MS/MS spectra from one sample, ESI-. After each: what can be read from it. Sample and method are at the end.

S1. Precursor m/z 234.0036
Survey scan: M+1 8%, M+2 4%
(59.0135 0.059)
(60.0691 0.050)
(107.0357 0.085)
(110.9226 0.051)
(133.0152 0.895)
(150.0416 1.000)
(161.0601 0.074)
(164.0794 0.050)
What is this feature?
No confident match or formula. Observed at 3.8 min. Collision energy 35.

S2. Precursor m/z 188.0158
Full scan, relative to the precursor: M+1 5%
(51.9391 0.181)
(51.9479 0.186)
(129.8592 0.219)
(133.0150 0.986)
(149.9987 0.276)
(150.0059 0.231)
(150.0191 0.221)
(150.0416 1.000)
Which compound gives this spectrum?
Likely guanine, Nc1nc(O)c2[nH]cnc2n1 (C5H5N5O, [M+Cl]-). The selected precursor is its M+2 isotope peak. Observed at 3.8 min. Collision energy 35.

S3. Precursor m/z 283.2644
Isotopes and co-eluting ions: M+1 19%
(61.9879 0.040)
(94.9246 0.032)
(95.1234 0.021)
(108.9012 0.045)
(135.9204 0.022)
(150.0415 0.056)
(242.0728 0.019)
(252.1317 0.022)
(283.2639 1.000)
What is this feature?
Tentative composition C18H35O2-. Observed at 3.8 min. Collision energy 35.

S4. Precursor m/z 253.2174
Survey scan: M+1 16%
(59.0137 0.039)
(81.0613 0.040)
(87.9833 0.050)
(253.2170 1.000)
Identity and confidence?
Tentative composition C16H29O2-. A better scan would help confirm this. Observed at 3.8 min. Collision energy 35.

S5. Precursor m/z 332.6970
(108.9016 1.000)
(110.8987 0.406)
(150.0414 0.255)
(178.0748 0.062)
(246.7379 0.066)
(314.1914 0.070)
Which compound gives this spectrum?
Likely inorganic or metal-containing ion. A better scan would help confirm this. Observed at 3.9 min. Collision energy 35.

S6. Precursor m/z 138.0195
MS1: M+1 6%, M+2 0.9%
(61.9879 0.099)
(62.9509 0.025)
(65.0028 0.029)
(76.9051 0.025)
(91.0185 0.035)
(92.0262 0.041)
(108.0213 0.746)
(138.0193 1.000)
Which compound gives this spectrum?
The ion is C6H4NO3-. Observed at 3.9 min. Collision energy 35.

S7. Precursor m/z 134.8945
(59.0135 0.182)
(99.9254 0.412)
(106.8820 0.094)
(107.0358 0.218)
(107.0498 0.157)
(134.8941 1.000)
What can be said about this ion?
No annotation. Observed at 3.9 min. Collision energy 35.

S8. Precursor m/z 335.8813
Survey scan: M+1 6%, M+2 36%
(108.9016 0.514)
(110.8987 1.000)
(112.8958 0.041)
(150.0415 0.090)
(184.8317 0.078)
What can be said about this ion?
Likely inorganic or metal-containing ion. Observed at 3.9 min. Collision energy 35.

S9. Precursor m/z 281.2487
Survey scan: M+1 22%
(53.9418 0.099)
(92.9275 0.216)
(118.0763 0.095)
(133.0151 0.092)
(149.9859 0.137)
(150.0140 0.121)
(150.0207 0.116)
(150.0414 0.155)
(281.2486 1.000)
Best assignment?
Tentative composition C18H33O2-. Observed at 3.9 min. Collision energy 35.

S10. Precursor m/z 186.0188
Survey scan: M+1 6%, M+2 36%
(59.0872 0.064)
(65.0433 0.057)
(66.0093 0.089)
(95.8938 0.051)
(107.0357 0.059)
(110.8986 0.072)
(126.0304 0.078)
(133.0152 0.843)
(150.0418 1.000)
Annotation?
Likely guanine, Nc1nc(O)c2[nH]cnc2n1 (C5H5N5O, [M+Cl]-). Observed at 3.9 min. Collision energy 35.
Chance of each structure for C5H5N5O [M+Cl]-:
0.85 guanine, Nc1nc(O)c2[nH]cnc2n1
0.15 something else
Peak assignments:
107.0357 C4H3N4- (CH2ClNO lost)
150.0418 C5H4N5O- (HCl lost)

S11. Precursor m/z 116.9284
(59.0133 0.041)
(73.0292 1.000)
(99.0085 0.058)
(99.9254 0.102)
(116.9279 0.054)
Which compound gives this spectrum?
Unassigned. The spectrum may be mixed. Observed at 3.9 min. Collision energy 35.

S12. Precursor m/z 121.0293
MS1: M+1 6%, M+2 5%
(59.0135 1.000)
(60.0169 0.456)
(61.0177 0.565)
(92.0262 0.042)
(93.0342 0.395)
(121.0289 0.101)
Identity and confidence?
C7H5O2-; most likely C7H6O2 as [M-H]-. No structure assigned. Observed at 3.9 min. Collision energy 35.

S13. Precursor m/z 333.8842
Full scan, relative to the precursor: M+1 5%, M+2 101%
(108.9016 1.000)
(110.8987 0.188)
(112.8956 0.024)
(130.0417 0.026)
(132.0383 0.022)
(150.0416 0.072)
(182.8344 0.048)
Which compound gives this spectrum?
Likely inorganic or metal-containing ion. Observed at 3.9 min. Collision energy 35.

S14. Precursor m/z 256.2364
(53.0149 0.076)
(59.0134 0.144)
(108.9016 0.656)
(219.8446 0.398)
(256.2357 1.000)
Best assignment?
Likely inorganic or metal-containing ion. A better scan would help confirm this. Observed at 3.9 min. Collision energy 35.

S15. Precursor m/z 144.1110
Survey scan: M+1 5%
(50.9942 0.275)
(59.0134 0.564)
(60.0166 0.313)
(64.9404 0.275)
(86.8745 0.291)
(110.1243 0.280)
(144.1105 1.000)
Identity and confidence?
The ion is C8H15O2-. The selected precursor is its M+1 isotope peak. Observed at 3.9 min. Collision energy 35.

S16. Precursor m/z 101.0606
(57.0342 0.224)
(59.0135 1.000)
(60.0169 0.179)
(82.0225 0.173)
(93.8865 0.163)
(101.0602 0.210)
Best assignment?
Tentative composition C5H9O2-. The spectrum may be mixed. Observed at 3.9 min. Collision energy 35.
Peak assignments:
57.0342 C3H5O- (C2H4O lost)
59.0135 C2H3O2- (C3H6 lost)
101.0602 C5H9O2- precursor

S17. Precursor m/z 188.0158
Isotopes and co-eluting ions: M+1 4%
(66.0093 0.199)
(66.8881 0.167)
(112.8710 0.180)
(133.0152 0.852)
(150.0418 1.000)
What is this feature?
C5H5ClN5O-; most likely C5H6ClN5O as [M-H]-. No structure assigned. The selected precursor is its M+2 isotope peak. Observed at 3.9 min. Collision energy 35.

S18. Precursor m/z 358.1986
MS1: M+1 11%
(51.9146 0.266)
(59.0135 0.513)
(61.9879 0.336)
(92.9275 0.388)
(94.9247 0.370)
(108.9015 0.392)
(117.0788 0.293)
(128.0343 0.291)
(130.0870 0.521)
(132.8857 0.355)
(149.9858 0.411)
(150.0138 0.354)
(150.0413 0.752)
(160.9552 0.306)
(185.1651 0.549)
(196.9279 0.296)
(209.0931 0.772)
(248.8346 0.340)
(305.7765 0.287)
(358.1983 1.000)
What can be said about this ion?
The ion is C16H28N3O6-. Likely class: Carboxylic acids and derivatives. A better scan would help confirm this. Observed at 3.9 min. Collision energy 35.
Peak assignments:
59.0135 C2H3O2-
128.0343 C5H6NO3-
130.0870 C6H12NO2-
150.0413 C4H8NO5-
185.1651 C10H21N2O-
209.0931 C10H13N2O3-
358.1983 C16H28N3O6- precursor

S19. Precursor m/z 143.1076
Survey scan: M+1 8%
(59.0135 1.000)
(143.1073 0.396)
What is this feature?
C8H15O2-; most likely C8H16O2 as [M-H]-. No structure assigned. Observed at 3.9 min. Collision energy 35.
Chance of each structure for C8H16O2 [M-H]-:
0.25 Hexyl acetate, CCCCCCOC(C)=O
0.75 something else
Peak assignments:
59.0135 C2H3O2- (C6H12 lost)
143.1073 C8H15O2- precursor

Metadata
Organism: Vibrio cholerae
Instrument: Thermo Fusion Orbitrap
Sample: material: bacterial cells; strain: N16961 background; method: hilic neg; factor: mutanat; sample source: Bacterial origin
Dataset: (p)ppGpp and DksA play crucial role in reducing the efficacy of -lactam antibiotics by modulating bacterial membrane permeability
